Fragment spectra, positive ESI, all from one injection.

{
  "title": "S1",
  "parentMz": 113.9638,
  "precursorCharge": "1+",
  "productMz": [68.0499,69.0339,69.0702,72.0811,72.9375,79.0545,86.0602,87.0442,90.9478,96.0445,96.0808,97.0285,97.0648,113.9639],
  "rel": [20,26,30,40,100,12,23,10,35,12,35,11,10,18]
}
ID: Reads as iron adduct ion (FeC2H4NO+). This scan alone may not settle the call. Retention time: 1.6 min.

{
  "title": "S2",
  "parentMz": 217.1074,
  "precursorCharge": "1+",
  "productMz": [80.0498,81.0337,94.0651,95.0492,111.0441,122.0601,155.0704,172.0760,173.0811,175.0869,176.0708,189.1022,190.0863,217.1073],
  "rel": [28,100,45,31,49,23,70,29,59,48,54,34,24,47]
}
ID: Best ion formula, uncertain: C10H17O5+. This scan alone may not settle the call. Retention time: 1.6 min.

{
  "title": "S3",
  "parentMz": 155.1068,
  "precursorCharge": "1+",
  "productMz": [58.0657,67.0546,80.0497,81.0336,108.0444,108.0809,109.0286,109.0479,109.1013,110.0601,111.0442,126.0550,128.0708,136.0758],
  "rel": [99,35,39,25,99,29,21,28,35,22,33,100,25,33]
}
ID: Likely formula C9H14O2 ([M+H]+, ion C9H15O2+). Much of the strong signal is not assigned to this ion. Retention time: 1.6 min.

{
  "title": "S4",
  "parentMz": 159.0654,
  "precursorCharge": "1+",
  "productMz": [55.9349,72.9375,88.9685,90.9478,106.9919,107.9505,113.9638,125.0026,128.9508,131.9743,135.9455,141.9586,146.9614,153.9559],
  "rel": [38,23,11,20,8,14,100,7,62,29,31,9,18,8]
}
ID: Ion formula C7H11O4+; adduct and structure open. May be an in-source fragment. Much of the strong signal is not assigned to this ion. Retention time: 1.6 min.

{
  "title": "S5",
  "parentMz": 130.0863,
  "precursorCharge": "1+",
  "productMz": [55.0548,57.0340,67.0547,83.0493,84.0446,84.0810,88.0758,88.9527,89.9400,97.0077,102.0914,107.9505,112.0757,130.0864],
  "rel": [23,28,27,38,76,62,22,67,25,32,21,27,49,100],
  "label": ["C4H7+ (C2H5NO2 lost)","C3H5O+ (C3H7NO lost)","C5H7+ (CH5NO2 lost)","C5H7O+ (CH5NO lost)","C4H6NO+ (C2H6O lost)","C5H10N+ (CH2O2 lost)","C4H10NO+ (C2H2O lost)","","","","C5H12NO+ (CO lost)","","C6H10NO+ (H2O lost)","precursor"]
}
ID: Likely formula C6H11NO2 ([M+H]+, ion C6H12NO2+). Retention time: 1.6 min.

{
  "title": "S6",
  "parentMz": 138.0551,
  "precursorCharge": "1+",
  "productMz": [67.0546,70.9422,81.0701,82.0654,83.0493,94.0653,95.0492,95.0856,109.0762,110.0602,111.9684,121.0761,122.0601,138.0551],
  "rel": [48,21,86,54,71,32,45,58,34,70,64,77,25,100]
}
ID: Ion formula C7H8NO2+; adduct and structure open. Retention time: 1.7 min.

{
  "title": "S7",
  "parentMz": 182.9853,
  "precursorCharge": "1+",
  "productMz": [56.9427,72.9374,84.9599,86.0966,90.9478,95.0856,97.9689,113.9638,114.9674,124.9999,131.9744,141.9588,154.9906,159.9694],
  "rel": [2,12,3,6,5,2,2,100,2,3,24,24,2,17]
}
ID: Likely inorganic or metal-containing ion. Retention time: 1.7 min.

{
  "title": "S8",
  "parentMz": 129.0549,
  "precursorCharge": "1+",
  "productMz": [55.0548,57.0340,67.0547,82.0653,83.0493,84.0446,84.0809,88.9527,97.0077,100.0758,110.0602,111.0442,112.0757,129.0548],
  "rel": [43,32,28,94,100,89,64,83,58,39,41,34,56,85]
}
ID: Losses from the precursor: H2O to 111.0442, CH2O2 to 83.0493, C2H2O3 to 55.0548. Small ions: 111.0442 C6H7O2+, 84.0446 C4H6NO+, 83.0493 C5H7O+, 67.0547 C5H7+. Often a marker: 84.0446 (glutamate or glutamine fragment); isomers are possible. Formula: undetermined. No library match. Retention time: 1.7 min.

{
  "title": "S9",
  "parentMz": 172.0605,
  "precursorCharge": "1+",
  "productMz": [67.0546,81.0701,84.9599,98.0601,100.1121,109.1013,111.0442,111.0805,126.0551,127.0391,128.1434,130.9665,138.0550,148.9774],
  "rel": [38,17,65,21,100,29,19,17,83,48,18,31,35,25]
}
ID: Ion formula C7H10NO4+; adduct and structure open. This scan alone may not settle the call. Much of the strong signal is not assigned to this ion. Retention time: 1.7 min.

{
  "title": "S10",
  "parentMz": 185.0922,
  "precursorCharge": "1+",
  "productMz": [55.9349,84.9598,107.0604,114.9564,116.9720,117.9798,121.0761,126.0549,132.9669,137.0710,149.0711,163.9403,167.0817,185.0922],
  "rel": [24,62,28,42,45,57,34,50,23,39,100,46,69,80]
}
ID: Ion formula C8H13N2O3+; adduct and structure open. Retention time: 1.7 min.

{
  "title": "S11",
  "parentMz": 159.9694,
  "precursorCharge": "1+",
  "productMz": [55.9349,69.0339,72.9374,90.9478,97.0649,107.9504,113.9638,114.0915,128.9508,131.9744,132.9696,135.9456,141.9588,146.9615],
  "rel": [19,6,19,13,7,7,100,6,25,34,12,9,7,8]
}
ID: Likely inorganic or metal-containing ion. Retention time: 1.8 min.

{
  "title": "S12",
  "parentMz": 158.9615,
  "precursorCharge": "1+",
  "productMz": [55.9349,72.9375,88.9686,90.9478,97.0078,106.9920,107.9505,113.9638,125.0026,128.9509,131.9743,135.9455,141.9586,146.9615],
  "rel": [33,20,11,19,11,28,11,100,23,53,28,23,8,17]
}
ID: Likely inorganic or metal-containing ion. Retention time: 1.8 min.

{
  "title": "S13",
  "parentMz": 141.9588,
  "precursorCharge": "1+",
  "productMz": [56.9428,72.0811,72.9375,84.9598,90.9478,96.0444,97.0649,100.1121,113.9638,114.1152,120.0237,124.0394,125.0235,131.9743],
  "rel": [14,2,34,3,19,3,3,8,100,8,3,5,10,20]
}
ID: Likely inorganic or metal-containing ion. Retention time: 1.8 min.

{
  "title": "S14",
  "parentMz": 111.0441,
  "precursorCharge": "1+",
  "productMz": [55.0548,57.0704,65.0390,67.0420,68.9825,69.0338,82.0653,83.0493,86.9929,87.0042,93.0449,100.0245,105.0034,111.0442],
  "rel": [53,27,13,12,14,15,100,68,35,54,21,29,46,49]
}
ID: Likely formula C6H6O2 ([M+H]+, ion C6H7O2+). Retention time: 1.9 min.

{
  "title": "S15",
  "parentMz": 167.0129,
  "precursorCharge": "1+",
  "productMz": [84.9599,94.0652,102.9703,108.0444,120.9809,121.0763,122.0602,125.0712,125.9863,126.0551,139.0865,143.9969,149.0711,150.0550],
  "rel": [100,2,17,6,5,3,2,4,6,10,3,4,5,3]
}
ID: Reads as calcium adduct ion (CaC5H7N2O2+). Retention time: 1.9 min.

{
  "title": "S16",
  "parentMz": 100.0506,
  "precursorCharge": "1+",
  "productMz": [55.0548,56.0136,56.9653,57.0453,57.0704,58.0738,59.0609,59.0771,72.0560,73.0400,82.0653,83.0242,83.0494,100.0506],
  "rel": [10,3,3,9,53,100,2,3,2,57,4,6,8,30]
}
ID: Likely formula C3H5N3O ([M+H]+, ion C3H6N3O+). Much of the strong signal is not assigned to this ion. Retention time: 1.9 min.

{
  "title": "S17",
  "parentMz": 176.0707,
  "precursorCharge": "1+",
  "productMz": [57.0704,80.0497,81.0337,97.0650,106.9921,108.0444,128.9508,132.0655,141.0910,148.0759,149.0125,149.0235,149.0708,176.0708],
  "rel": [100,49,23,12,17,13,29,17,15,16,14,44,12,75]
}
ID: Best ion formula, uncertain: C10H10NO2+. The call may need more than this one scan. Retention time: 2.0 min.

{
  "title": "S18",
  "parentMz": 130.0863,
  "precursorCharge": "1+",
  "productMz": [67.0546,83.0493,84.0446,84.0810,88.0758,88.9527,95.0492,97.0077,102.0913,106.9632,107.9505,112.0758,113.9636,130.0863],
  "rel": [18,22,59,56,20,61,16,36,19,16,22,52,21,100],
  "label": ["C5H7+ (CH5NO2 lost)","C5H7O+ (CH5NO lost)","C4H6NO+ (C2H6O lost)","C5H10N+ (CH2O2 lost)","C4H10NO+ (C2H2O lost)","","C6H7O+ (H2O + NH3 lost)","","C5H12NO+ (CO lost)","","","C6H10NO+ (H2O lost)","","precursor"]
}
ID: Ion formula C6H12NO2+; adduct and structure open. Retention time: 2.0 min.

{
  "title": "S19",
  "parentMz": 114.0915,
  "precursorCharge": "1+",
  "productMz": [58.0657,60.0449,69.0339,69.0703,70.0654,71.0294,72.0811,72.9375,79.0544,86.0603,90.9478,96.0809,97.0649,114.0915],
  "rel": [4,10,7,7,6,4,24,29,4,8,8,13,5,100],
  "label": ["C3H8N+ (C3H4O lost)","C2H6NO+ (C4H6 lost)","C4H5O+ (C2H7N lost)","C5H9+ (CH3NO lost)","C4H8N+ (C2H4O lost)","","C4H10N+ (C2H2O lost)","","C6H7+ (H2O + NH3 lost)","C4H8NO+ (C2H4 lost)","","C6H10N+ (H2O lost)","C6H9O+ (NH3 lost)","precursor"]
}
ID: Likely formula C6H11NO ([M+H]+, ion C6H12NO+). Retention time: 2.0 min.
Ranked candidates for C6H11NO [M+H]+: Caprolactam, OC1=NCCCCC1 0.13; 3-iminohexan-2-one, CCCC(=N)C(C)=O 0.05; something else 0.82

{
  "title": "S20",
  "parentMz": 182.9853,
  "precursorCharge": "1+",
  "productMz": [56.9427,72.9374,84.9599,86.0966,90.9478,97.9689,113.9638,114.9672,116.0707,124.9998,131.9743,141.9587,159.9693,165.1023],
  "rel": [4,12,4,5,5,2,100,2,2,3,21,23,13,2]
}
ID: Likely inorganic or metal-containing ion. Retention time: 2.0 min.

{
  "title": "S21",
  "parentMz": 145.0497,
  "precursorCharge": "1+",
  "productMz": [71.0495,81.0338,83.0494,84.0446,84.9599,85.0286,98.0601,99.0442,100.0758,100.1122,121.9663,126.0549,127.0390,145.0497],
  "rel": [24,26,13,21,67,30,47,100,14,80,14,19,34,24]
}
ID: Losses from the precursor: H2O to 127.0390, CH2O2 to 99.0442, C2H4O2 to 85.0286, CH2O2 + H2O to 81.0338. Small ions: 127.0390 C6H7O3+, 99.0442 C5H7O2+, 85.0286 C4H5O2+, 84.0446 C4H6NO+, 83.0494 C5H7O+, 81.0338 C5H5O+, 71.0495 C4H7O+. Often a marker: 84.0446 (glutamate or glutamine fragment); isomers are possible. Formula: undetermined. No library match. Retention time: 2.1 min.

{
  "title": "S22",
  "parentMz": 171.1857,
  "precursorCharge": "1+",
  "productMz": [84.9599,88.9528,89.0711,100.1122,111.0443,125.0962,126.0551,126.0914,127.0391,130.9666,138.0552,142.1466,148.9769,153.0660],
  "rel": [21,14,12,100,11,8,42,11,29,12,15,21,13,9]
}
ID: Likely formula C10H22N2 ([M+H]+, ion C10H23N2+). Much of the strong signal is not assigned to this ion. Retention time: 2.1 min.

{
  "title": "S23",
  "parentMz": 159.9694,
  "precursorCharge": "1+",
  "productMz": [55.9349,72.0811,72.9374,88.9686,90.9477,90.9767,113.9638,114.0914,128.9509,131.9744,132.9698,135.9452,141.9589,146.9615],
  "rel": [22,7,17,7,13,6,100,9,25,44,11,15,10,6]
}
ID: Likely inorganic or metal-containing ion. Retention time: 2.1 min.

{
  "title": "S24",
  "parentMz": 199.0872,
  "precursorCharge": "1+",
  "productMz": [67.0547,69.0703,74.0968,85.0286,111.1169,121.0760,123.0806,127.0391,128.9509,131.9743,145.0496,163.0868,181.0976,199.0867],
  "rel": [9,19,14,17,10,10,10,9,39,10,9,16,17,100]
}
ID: Small ions: 123.0806 C8H11O+, 121.0760 C7H9N2+, 111.1169 C8H15+, 69.0703 C5H9+, 67.0547 C5H7+. Formula: undetermined. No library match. Retention time: 2.2 min.

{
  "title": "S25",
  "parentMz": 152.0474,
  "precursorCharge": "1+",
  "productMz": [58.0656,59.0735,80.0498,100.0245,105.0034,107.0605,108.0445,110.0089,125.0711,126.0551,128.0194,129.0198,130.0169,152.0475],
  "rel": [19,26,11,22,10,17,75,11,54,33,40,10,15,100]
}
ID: Small ions: 108.0445 C6H6NO+, 80.0498 C5H6N+, 58.0656 C3H8N+. Formula: undetermined. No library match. Retention time: 2.2 min.

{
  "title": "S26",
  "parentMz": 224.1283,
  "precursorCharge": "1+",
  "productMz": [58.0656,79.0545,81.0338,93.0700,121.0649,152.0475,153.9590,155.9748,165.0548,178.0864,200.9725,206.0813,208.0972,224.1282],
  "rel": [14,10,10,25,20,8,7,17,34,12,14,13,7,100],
  "label": ["C3H8N+","C6H7+","C5H5O+","C7H9+","C8H9O+","C8H8O3+•","","","C9H9O3+ (C3H9N lost)","C10H12NO2+ (C2H6O lost)","","","C11H14NO3+ (CH4 lost)","precursor"]
}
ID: Best ion formula, uncertain: C12H18NO3+. Retention time: 2.2 min.

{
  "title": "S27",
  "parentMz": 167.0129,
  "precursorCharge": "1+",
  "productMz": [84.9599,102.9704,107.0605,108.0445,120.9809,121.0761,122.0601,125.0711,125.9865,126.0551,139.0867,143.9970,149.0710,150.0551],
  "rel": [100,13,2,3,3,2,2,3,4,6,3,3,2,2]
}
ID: Reads as calcium adduct ion (CaC5H7N2O2+). Retention time: 2.3 min.

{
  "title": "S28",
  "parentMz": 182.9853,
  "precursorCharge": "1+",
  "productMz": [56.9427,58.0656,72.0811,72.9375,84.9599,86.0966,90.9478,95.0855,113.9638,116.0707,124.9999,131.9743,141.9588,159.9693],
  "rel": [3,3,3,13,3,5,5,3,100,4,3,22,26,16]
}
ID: Likely inorganic or metal-containing ion. Retention time: 2.4 min.

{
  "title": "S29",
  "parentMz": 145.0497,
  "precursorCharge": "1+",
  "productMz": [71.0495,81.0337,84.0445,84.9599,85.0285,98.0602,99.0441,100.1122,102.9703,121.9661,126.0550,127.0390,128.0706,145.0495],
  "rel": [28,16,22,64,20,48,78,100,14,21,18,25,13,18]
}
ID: Losses from the precursor: H2O to 127.0390, CH2O2 to 99.0441, C2H4O2 to 85.0285, C2H2O3 to 71.0495. Small ions: 127.0390 C6H7O3+, 99.0441 C5H7O2+, 85.0285 C4H5O2+, 84.0445 C4H6NO+, 81.0337 C5H5O+, 71.0495 C4H7O+. Often a marker: 84.0445 (glutamate or glutamine fragment); isomers are possible. Formula: undetermined. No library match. Retention time: 2.4 min.

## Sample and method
Source: Homo sapiens
MS platform: Q Exactive
Sample: material: human milk
Keywords: Human milk, Breastmilk
